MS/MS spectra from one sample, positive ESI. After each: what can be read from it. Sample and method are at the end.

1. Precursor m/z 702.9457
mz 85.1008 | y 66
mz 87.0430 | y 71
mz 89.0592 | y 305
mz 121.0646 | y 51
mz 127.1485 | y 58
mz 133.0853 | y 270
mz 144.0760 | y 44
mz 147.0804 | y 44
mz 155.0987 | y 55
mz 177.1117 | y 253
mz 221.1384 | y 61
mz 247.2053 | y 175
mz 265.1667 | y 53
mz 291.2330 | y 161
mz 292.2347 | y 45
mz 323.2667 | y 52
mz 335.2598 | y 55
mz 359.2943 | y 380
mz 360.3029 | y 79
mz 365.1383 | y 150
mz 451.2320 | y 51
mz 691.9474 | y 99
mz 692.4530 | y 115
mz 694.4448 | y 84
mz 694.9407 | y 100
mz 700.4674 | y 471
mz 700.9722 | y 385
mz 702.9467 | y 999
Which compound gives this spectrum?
Low-mass fragments fit 144.0760 C5H10N3O2+, 127.1485 C9H19+, 121.0646 C8H9O+, 89.0592 C4H9O2+, 85.1008 C6H13+. Often a marker: 89.0592 (polyethylene glycol unit); isomers are possible. No confident formula. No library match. Observed at 368 s.

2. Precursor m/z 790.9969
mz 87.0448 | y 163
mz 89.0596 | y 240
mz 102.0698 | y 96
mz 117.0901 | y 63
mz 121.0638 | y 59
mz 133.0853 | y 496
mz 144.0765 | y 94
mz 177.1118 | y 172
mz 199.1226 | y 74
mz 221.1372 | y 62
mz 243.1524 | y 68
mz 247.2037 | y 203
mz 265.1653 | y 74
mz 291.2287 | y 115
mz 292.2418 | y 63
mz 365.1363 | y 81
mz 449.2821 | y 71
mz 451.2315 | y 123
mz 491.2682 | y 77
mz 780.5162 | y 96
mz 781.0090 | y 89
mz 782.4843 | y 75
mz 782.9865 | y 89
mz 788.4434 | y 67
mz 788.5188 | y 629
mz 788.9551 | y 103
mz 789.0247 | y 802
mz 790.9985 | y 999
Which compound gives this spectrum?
Low-mass fragments fit 144.0765 C5H10N3O2+, 89.0596 C4H9O2+, 87.0448 C4H7O2+. Often a marker: 89.0596 (polyethylene glycol unit); isomers are possible. No confident formula. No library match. Observed at 366 s.

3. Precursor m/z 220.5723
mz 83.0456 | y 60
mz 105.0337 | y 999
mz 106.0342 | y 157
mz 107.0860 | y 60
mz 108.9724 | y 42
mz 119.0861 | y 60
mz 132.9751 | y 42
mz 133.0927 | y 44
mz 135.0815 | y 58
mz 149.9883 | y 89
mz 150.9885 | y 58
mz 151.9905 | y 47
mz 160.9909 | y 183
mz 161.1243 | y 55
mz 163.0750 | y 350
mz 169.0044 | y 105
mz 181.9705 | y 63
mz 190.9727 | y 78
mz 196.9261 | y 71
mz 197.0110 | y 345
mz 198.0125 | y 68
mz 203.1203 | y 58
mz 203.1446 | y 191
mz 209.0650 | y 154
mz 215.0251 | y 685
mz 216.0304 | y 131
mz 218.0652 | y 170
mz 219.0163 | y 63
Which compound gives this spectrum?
No confident formula. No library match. Observed at 360 s.

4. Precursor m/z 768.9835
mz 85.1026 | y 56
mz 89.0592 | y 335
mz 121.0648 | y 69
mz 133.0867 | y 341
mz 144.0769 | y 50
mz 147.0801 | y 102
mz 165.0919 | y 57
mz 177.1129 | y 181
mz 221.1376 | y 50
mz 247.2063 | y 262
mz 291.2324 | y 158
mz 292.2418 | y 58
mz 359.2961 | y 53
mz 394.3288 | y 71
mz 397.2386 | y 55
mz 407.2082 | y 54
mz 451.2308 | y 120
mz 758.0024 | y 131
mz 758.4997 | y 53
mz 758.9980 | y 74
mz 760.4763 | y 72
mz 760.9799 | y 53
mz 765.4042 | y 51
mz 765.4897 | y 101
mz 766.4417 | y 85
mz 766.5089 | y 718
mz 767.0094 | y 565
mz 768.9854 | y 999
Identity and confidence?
Low-mass fragments fit 121.0648 C8H9O+, 89.0592 C4H9O2+. Often a marker: 89.0592 (polyethylene glycol unit); isomers are possible. No confident formula. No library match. Observed at 368 s.

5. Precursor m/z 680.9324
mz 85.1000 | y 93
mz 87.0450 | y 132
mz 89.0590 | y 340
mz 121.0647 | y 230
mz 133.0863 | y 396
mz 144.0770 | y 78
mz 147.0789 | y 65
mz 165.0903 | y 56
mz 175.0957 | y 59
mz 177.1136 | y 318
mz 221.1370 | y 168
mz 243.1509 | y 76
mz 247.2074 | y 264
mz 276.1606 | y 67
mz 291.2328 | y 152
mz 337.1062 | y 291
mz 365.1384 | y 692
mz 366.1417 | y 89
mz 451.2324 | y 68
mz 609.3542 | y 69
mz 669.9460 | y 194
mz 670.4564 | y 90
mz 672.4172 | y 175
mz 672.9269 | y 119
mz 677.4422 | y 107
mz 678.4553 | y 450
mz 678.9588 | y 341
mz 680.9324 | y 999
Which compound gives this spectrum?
Low-mass fragments fit 133.0863 C6H13O3+, 121.0647 C8H9O+, 89.0590 C4H9O2+. Often a marker: 133.0863 (polyethylene glycol unit), 89.0590 (polyethylene glycol unit); isomers are possible. No confident formula. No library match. Observed at 370 s.

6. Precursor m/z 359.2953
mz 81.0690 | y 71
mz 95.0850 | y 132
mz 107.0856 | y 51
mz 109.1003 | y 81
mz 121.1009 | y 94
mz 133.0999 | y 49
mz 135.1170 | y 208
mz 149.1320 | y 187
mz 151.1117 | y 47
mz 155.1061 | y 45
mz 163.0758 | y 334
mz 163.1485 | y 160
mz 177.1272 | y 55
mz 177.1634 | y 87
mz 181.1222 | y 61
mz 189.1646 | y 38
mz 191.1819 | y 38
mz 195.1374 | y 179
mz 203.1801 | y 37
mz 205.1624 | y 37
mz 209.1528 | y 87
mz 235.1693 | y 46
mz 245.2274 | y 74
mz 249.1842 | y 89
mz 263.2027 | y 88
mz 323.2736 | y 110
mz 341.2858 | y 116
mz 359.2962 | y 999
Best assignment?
Tentatively Lithocholic acid, CC(CCC(=O)O)C1CCC2C3CCC4CC(O)CCC4(C)C3CCC12C (C24H40O3, [M+H-H2O]+). Class: Steroids and steroid derivatives. (p = 0.53). Observed at 370 s.
Annotated peaks: 359.2962 precursor | 323.2736 C24H35+ | 249.1842 C16H25O2+ | 245.2274 C18H29+ | 235.1693 C15H23O2+ | 209.1528 C13H21O2+ | 203.1801 C15H23+ | 195.1374 C12H19O2+ | 189.1646 C14H21+ | 181.1222 C11H17O2+ | 177.1634 C13H21+ | 177.1272 C12H17O+ | 163.1485 C12H19+ | 163.0758 C10H11O2+ | 155.1061 C9H15O2+ | 151.1117 C10H15O+ | 149.1320 C11H17+ | 135.1170 C10H15+ | 121.1009 C9H13+ | 109.1003 C8H13+ | 107.0856 C8H11+ | 95.0850 C7H11+ | 81.0690 C6H9+
Structure candidates for C24H40O3 [M+H-H2O]+, most likely first: 53% Lithocholic acid, CC(CCC(=O)O)C1CCC2C3CCC4CC(O)CCC4(C)C3CCC12C | 4% CC(CCC(=O)O)C1CCC2C3CCC4(O)CCCCC4(C)C3CCC12C | 4% CC(CCC(=O)O)C1CCC2C3CCC4CCCC(O)C4(C)C3CCC12C | 39% other

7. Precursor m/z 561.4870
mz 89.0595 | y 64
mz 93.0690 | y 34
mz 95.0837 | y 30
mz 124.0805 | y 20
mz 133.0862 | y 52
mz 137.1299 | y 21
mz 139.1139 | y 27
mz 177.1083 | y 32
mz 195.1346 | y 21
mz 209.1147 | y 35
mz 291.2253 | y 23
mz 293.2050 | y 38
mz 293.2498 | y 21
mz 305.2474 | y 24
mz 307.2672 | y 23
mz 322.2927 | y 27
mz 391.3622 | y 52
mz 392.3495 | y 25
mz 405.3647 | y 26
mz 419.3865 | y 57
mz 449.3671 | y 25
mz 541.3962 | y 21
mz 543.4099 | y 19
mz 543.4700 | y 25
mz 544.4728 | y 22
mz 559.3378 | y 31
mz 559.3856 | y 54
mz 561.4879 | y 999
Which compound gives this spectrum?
Ion formula probably C36H65O4+. A better scan would help confirm this. Observed at 364 s.

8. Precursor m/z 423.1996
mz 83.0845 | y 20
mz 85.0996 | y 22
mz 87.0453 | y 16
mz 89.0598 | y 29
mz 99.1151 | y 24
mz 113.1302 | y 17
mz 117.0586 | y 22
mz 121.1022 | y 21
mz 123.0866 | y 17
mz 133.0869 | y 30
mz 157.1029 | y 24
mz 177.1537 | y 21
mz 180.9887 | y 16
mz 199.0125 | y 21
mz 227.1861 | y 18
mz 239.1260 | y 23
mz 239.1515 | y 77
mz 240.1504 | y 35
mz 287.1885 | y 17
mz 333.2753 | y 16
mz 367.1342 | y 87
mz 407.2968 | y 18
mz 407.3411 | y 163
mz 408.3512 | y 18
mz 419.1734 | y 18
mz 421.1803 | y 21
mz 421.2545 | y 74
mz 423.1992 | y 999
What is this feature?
Ion formula probably C20H32NaO8+. Observed at 371 s.

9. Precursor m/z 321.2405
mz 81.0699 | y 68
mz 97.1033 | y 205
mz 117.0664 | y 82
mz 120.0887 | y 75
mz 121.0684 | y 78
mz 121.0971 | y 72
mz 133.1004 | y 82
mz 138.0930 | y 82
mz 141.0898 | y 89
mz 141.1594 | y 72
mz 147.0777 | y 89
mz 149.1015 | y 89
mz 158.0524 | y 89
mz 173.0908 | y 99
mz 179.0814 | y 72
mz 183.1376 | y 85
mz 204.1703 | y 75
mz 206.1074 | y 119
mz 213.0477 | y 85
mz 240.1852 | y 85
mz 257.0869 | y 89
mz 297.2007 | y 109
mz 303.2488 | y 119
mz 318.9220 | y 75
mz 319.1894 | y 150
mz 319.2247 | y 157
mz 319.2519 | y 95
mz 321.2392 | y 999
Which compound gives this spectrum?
Ion formula probably C18H34NaO3+. A better scan would help confirm this. Observed at 365 s.

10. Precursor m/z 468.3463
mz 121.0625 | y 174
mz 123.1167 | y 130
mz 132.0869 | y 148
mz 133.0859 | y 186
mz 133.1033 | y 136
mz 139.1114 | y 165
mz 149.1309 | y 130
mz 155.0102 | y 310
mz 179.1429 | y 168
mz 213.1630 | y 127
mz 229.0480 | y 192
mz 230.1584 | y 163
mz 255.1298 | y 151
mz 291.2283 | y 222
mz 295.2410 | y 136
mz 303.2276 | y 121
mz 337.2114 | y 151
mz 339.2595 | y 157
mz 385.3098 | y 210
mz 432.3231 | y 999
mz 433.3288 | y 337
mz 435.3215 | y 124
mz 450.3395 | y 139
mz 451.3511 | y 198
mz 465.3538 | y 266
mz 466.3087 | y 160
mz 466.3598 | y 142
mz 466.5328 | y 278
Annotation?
Precursor loses 2 H2O to 432.3231. Low-mass fragments fit 133.0859 C6H13O3+, 123.1167 C9H15+. Often a marker: 133.0859 (polyethylene glycol unit); isomers are possible. No confident formula. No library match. Observed at 365 s.

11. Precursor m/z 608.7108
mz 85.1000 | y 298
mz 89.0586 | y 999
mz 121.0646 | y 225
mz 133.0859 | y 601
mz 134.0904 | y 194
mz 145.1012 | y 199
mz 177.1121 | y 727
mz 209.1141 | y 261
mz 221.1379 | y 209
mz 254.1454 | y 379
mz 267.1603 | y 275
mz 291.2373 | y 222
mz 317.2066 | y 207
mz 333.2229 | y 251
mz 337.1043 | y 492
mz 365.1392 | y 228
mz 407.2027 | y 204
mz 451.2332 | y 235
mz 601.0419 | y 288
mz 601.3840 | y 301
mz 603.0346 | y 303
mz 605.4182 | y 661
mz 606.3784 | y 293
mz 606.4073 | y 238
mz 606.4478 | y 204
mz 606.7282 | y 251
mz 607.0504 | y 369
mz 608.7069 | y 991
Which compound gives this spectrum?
Low-mass fragments fit 145.1012 C11H13+, 133.0859 C6H13O3+, 121.0646 C8H9O+. Often a marker: 133.0859 (polyethylene glycol unit); isomers are possible. No confident formula. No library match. Observed at 365 s.

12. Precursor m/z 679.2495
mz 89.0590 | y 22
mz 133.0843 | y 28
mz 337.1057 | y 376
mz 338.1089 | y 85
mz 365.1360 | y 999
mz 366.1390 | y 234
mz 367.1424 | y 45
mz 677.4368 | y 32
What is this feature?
Candidate ion formulas, none certain: C27H43N4O14S+ (score 0.25, explains 87%). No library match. Observed at 366 s.

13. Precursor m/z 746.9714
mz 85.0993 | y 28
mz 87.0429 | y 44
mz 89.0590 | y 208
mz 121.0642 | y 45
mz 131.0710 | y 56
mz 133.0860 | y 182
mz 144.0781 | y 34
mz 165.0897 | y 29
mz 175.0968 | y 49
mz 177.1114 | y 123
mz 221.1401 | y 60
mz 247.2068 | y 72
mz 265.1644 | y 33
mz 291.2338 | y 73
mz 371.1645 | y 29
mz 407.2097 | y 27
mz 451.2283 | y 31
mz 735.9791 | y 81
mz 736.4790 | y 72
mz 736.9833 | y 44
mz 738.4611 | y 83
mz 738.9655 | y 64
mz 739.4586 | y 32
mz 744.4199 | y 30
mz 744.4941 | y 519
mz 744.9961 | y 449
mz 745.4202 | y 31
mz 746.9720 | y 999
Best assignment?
Low-mass fragments fit 133.0860 C6H13O3+, 89.0590 C4H9O2+. Often a marker: 133.0860 (polyethylene glycol unit), 89.0590 (polyethylene glycol unit); isomers are possible. No confident formula. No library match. Observed at 368 s.

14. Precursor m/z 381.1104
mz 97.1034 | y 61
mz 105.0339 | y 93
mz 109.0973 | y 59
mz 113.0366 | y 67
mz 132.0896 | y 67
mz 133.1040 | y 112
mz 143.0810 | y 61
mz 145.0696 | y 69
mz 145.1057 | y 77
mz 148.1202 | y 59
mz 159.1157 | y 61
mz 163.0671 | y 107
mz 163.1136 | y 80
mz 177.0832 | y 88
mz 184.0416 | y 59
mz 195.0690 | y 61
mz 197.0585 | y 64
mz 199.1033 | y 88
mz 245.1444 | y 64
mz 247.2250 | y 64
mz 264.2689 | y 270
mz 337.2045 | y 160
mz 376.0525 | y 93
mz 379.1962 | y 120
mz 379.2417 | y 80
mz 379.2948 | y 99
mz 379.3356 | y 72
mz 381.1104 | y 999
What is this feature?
Low-mass fragments fit 143.0810 C6H11N2O2+. No confident formula. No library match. Observed at 361 s.

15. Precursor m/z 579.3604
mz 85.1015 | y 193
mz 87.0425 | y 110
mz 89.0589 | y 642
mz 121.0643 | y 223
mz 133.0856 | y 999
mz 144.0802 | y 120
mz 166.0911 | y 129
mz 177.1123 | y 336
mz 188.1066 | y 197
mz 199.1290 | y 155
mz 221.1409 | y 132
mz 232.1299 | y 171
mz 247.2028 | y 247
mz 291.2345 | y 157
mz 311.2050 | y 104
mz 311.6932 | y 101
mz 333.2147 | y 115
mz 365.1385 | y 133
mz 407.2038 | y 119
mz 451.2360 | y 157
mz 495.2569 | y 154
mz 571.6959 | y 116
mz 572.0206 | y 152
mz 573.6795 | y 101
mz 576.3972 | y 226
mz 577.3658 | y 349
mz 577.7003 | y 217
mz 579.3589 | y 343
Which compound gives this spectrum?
Low-mass fragments fit 144.0802 C10H10N+, 85.1015 C6H13+. No confident formula. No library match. Observed at 366 s.

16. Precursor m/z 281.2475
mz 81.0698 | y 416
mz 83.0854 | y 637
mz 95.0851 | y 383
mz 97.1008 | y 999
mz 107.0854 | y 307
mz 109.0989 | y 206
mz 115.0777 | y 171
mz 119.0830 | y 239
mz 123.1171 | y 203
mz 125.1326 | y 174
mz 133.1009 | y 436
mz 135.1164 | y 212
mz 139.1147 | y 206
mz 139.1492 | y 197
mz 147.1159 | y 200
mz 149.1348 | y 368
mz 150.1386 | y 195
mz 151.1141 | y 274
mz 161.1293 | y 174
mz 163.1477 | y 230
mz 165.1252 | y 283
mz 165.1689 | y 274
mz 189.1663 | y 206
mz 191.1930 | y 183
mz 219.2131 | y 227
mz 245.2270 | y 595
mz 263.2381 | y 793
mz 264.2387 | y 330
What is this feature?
A weak lead: FA 18:2, C18H32O2, [M+H]+. Observed at 364 s.

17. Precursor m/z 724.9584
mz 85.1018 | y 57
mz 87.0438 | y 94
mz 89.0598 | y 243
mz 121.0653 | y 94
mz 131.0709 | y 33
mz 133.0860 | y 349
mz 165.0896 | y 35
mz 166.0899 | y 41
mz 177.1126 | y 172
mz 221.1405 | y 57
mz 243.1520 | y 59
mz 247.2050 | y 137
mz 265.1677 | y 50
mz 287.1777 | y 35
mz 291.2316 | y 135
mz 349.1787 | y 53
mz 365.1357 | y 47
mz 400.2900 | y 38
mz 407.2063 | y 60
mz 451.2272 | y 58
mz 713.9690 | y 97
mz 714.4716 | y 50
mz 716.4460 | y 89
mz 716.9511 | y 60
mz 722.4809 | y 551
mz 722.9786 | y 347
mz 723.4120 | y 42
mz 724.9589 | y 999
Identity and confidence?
Low-mass fragments fit 133.0860 C6H13O3+, 131.0709 C6H11O3+, 121.0653 C8H9O+, 89.0598 C4H9O2+, 87.0438 C4H7O2+, 85.1018 C6H13+. Often a marker: 133.0860 (polyethylene glycol unit), 89.0598 (polyethylene glycol unit); isomers are possible. No confident formula. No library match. Observed at 368 s.

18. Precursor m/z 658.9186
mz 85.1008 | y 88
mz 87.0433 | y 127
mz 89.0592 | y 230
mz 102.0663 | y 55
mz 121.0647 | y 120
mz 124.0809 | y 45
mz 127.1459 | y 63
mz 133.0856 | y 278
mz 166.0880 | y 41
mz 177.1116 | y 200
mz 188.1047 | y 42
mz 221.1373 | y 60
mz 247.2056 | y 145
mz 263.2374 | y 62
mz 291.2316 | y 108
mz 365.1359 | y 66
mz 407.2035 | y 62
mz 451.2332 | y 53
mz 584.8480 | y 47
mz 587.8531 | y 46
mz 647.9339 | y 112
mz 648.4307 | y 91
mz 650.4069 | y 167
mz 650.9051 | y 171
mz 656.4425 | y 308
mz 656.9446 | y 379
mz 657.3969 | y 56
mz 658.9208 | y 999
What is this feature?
Low-mass fragments fit 121.0647 C8H9O+, 102.0663 C3H8N3O+, 89.0592 C4H9O2+, 87.0433 C4H7O2+, 85.1008 C6H13+. Often a marker: 89.0592 (polyethylene glycol unit); isomers are possible. No confident formula. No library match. Observed at 371 s.

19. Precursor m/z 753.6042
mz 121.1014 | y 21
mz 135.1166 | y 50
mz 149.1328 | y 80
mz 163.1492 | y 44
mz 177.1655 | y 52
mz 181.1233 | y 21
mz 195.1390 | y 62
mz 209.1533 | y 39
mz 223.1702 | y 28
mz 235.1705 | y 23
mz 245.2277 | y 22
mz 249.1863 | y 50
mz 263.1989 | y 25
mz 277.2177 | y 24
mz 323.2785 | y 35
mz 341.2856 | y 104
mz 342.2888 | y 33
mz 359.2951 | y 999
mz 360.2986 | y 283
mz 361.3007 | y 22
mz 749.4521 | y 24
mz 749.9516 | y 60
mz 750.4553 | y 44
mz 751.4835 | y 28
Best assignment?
The ion is C48H81O6+. A better scan would help confirm this. (p = 0.98). Observed at 370 s.
Annotated peaks: 359.2951 C24H39O2+ | 149.1328 C11H17+ | 135.1166 C10H15+

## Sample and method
Organism: Homo sapiens
MS platform: maXis
Preparation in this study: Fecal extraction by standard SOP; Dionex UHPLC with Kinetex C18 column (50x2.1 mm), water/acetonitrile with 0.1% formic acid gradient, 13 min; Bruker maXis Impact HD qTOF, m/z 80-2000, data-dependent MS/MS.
Sample: material: feces
Title: Danone fermentation study
